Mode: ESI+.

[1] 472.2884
60.0559 9, 70.0652 96 <C4H8N+>, 71.0285 5, 72.0806 7 <C4H10N+>, 112.0873 27 <C5H10N3+>, 113.0703 5 <C5H9N2O+>, 157.1087 16 <C6H13N4O+>, 187.7866 6, 201.0938 6, 211.1563 26, 228.1836 11, 241.0868 5 <C15H13O3+>, 432.0728 5, 472.2880 100 <precursor>
Assignment: Ion C20H38N7O6+, likely [M+H]+ of C20H37N7O6; structure open. Confidence 0.86. Retention 1.5 min.
Candidates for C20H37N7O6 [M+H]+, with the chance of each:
CC(C)C(NC(=O)C(N)CCCNC(=N)N)C(=O)N1CCCC1C(=O)NC(C(=O)O)C(C)O (in silico), p=0.14
other, p=0.86

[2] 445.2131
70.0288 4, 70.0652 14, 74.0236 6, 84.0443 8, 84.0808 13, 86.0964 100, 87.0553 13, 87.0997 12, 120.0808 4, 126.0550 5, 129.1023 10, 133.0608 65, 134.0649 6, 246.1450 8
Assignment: Ion C18H30N5O8+, likely [M+H]+ of C18H29N5O8; structure open. The selected precursor is its M+1 isotope peak. Confidence 0.72. Retention 3.3 min.

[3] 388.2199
70.0651 42 <C4H8N+>, 84.0807 28 <C5H10N+>, 86.0964 100 <C5H12N+>, 101.0709 41 <C4H9N2O+>, 129.0658 86 <C5H9N2O2+>, 129.1024 23 <C6H13N2O+>, 132.1021 46 <C6H14NO2+>, 143.1180 52 <C7H15N2O+>, 155.0817 22 <C7H11N2O2+>, 189.1232 36 <C8H17N2O3+>, 200.1034 40 <C8H14N3O3+>, 257.1248 37 <C10H17N4O4+>, 260.1598 19 <C11H22N3O4+>, 370.2088 18 <C16H28N5O5+ (loss of H2O)>
Assignment: Ion C16H30N5O6+, likely [M+H]+ of C16H29N5O6; structure open. Likely class: Polypeptides. Confidence 0.86. Retention 3.3 min.

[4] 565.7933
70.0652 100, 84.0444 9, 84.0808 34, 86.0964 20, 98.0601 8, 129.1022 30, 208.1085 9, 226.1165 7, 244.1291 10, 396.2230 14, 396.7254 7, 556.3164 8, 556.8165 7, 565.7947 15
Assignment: Low-mass fragments fit 129.1022 C6H13N2O+, 98.0601 C5H8NO+, 86.0964 C5H12N+, 84.0808 C5H10N+, 84.0444 C4H6NO+, 70.0652 C4H8N+. Retention 3.4 min.

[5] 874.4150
70.0652 100 <C4H8N+>, 84.0808 9 <C5H10N+>, 86.0964 68 <C5H12N+>, 127.0502 10 <C5H7N2O2+>, 129.1022 5 <C6H13N2O+>, 171.0774 5 <C7H11N2O3+>, 185.0922 13 <C8H13N2O3+>, 187.0717 6, 211.0712 5 <C9H11N2O4+>, 213.0868 23 <C9H13N2O4+>, 284.1242 9 <C12H18N3O5+>, 401.2033 69, 456.2095 5, 502.2485 6
Assignment: Tentative composition C36H60N9O16+. Confidence 0.81. Retention 3.8 min.

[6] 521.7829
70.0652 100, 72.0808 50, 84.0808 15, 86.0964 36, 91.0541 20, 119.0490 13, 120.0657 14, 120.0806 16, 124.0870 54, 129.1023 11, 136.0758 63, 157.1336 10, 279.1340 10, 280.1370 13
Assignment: Low-mass fragments fit 157.1336 C8H17N2O+, 136.0758 C8H10NO+, 129.1023 C6H13N2O+, 124.0870 C6H10N3+, 120.0806 C8H10N+, 120.0657 C4H10NO3+, 91.0541 C7H7+, 86.0964 C5H12N+, 84.0808 C5H10N+, 72.0808 C4H10N+, 70.0652 C4H8N+. Retention 3.8 min.

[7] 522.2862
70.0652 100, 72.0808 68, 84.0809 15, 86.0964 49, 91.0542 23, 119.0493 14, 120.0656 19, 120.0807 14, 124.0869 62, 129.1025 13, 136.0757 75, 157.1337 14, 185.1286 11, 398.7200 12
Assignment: Low-mass fragments fit 157.1337 C8H17N2O+, 136.0757 C8H10NO+, 129.1025 C6H13N2O+, 124.0869 C6H10N3+, 120.0807 C8H10N+, 120.0656 C4H10NO3+, 91.0542 C7H7+, 86.0964 C5H12N+, 84.0809 C5H10N+, 72.0808 C4H10N+, 70.0652 C4H8N+. Retention 3.8 min.

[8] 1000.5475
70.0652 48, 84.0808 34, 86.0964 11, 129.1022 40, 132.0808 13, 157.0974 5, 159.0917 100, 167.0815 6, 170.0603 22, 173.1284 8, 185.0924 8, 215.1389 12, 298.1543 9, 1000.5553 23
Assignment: Low-mass fragments fit 173.1284 C8H17N2O2+, 167.0815 C8H11N2O2+, 159.0917 C10H11N2+, 157.0974 C7H13N2O2+, 132.0808 C9H10N+, 129.1022 C6H13N2O+, 86.0964 C5H12N+, 84.0808 C5H10N+, 70.0652 C4H8N+. Retention 4.0 min.

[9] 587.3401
70.0652 43 <C4H8N+>, 72.0807 76 <C4H10N+>, 84.0444 100 <C4H6NO+>, 84.0806 16 <C5H10N+>, 86.0963 52 <C5H12N+>, 101.0710 87 <C4H9N2O+>, 129.1021 15 <C6H13N2O+>, 183.1124 25 <C9H15N2O2+>, 196.1441 15 <C10H18N3O+>, 197.1286 12 <C10H17N2O2+>, 201.1235 23 <C9H17N2O3+>, 211.1072 15 <C10H15N2O3+>, 339.1665 42 <C15H23N4O5+>, 357.1755 51 <C15H25N4O6+>
Assignment: Ion C26H47N6O9+, likely [M+H]+ of C26H46N6O9; structure open. Confidence 0.78. Retention 4.1 min.

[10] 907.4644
70.0652 90 <C4H8N+>, 84.0443 19 <C4H6NO+>, 84.0808 86 <C5H10N+>, 86.0964 100 <C5H12N+>, 87.0553 16 <C3H7N2O+>, 88.0392 15 <C3H6NO2+>, 102.0553 11 <C4H8NO2+>, 112.0870 24 <C5H10N3+>, 115.0867 13 <C5H11N2O+>, 120.0808 53 <C8H10N+>, 129.1024 55 <C6H13N2O+>, 202.0821 13, 230.0770 35, 907.4767 67
Assignment: Tentative composition C42H64N10NaO11+. Another ion of the same compound would help confirm this. Confidence 0.88. Retention 4.2 min.

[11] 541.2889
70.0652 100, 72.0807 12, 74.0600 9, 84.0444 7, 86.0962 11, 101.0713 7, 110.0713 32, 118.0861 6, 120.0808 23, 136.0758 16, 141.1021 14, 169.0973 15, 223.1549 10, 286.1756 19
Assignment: Low-mass fragments fit 169.0973 C8H13N2O2+, 141.1021 C7H13N2O+, 136.0758 C8H10NO+, 120.0808 C8H10N+, 118.0861 C5H12NO2+, 110.0713 C5H8N3+, 101.0713 C4H9N2O+, 86.0962 C5H12N+, 84.0444 C4H6NO+, 74.0600 C3H8NO+, 72.0807 C4H10N+, 70.0652 C4H8N+. Retention 4.2 min.

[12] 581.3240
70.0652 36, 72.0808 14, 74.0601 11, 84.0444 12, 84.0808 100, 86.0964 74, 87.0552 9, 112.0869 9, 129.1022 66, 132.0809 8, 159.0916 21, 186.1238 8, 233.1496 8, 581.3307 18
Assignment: Low-mass fragments fit 159.0916 C10H11N2+, 132.0809 C9H10N+, 129.1022 C6H13N2O+, 112.0869 C5H10N3+, 87.0552 C3H7N2O+, 86.0964 C5H12N+, 84.0808 C5H10N+, 84.0444 C4H6NO+, 74.0601 C3H8NO+, 72.0808 C4H10N+, 70.0652 C4H8N+. Retention 4.2 min.

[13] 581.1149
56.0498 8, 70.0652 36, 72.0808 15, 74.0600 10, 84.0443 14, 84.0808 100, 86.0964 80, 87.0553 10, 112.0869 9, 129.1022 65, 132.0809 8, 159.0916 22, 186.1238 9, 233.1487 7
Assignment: Low-mass fragments fit 159.0916 C10H11N2+, 132.0809 C9H10N+, 129.1022 C6H13N2O+, 112.0869 C5H10N3+, 87.0553 C3H7N2O+, 86.0964 C5H12N+, 84.0808 C5H10N+, 84.0443 C4H6NO+, 74.0600 C3H8NO+, 72.0808 C4H10N+, 70.0652 C4H8N+, 56.0498 C3H6N+. Retention 4.2 min.

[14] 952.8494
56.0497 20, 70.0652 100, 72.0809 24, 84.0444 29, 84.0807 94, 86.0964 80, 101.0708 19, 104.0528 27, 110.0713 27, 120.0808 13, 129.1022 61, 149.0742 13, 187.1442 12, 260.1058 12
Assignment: Low-mass fragments fit 129.1022 C6H13N2O+, 120.0808 C8H10N+, 110.0713 C5H8N3+, 101.0708 C4H9N2O+, 86.0964 C5H12N+, 84.0807 C5H10N+, 84.0444 C4H6NO+, 72.0809 C4H10N+, 70.0652 C4H8N+, 56.0497 C3H6N+. Retention 4.4 min.

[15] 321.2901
55.0544 8 <C4H7+>, 67.0543 16 <C5H7+>, 69.0700 4 <C5H9+>, 70.0649 5 <C4H8N+>, 72.0808 100 <C4H10N+>, 79.0542 13 <C6H7+>, 81.0698 14 <C6H9+>, 93.0699 12 <C7H9+>, 95.0855 11 <C7H11+>, 98.0598 10 <C5H8NO+>, 107.0854 8 <C8H11+>, 304.2633 50 <C20H34NO+ (loss of NH3)>, 304.2953 6, 321.2896 89 <precursor>
Assignment: A weak lead: FA 16:3 amide of putrescine, C20H36N2O, [M+H]+. Confidence 0.63. Retention 6.2 min.

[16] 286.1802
55.0544 7 <C4H7+>, 56.0497 4 <C3H6N+>, 57.0701 4 <C4H9+>, 67.0543 5 <C5H7+>, 69.0700 9 <C5H9+>, 115.0541 4 <C9H7+>, 135.0439 6 <C8H7O2+>, 159.0677 8 <C10H9NO+•>, 162.0543 5 <C9H8NO2+>, 184.0757 10 <C12H10NO+>, 198.0913 17 <C13H12NO+ (loss of C5H12O)>, 201.0544 12, 268.2630 34, 286.1797 100 <precursor>
Assignment: Tentative composition C18H24NO2+. Confidence 0.77. Retention 6.4 min.

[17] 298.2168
61.9238 3, 104.1004 3, 106.0734 3, 112.9474 3, 115.0615 4, 153.1232 3, 159.0680 33 <C10H9NO+•>, 160.0760 3 <C10H10NO+>, 172.0758 18 <C11H10NO+>, 186.0912 5 <C12H12NO+>, 298.2164 100 <precursor>
Assignment: [M+H]+ of C20H27NO; a weak lead is CCCCCCCCC=CCc1cc(=O)c2ccccc2[nH]1 or something close to it. Likely class: Quinolines and derivatives. Confidence 0.64. Retention 6.8 min.
Candidates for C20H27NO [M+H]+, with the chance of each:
CCCCCCCCC=CCc1cc(=O)c2ccccc2[nH]1, p=0.50
2-[(E)-dec-1-enyl]-1-methylquinolin-4-one, CCCCCCCCC=Cc1cc(=O)c2ccccc2n1C, p=0.06
2-octyl-1-prop-1-enylquinolin-4-one, CC=Cn1c(CCCCCCCC)cc(=O)c2ccccc21, p=0.04
other, p=0.40

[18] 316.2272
57.0701 9 <C4H9+>, 69.0700 8 <C5H9+>, 81.0700 7 <C6H9+>, 97.1007 5 <C7H13+>, 121.1009 11 <C9H13+>, 139.1117 8 <C9H15O+>, 159.0682 21 <C10H9NO+•>, 162.0550 11 <C9H8NO2+>, 172.0751 7 <C11H10NO+>, 186.0916 7 <C12H12NO+>, 203.1281 13, 204.1311 9, 259.1902 6, 316.2269 100 <precursor>
Assignment: Tentative composition C20H30NO2+. Confidence 0.78. Retention 7.3 min.

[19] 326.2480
116.9714 2, 130.0641 2, 159.0679 12 <C10H9NO+•>, 160.0751 3 <C10H10NO+>, 172.0756 29 <C11H10NO+>, 173.0832 3, 186.0919 3 <C12H12NO+>, 211.0067 2, 233.9022 3, 261.8934 5, 283.2719 3, 326.2474 100 <precursor>
Assignment: Ion C22H32NO+, likely [M+H]+ of C22H31NO; structure open. Likely class: Quinolines and derivatives. Confidence 0.88. Retention 7.4 min.
Candidates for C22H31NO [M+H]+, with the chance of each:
2-[(E)-tridec-4-enyl]-1H-quinolin-4-one, CCCCCCCCC=CCCCc1cc(=O)c2ccccc2[nH]1, p=0.30
2-[(Z)-dodec-7-enyl]-1-methylquinolin-4-one, CCCCC=CCCCCCCc1cc(=O)c2ccccc2n1C, p=0.04
other, p=0.66

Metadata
Organism or sample type: Homo sapiens
Instrument: Q Exactive
Sample metadata: treatment: before Trikafta; clinical group: cystic fibrosis
Title: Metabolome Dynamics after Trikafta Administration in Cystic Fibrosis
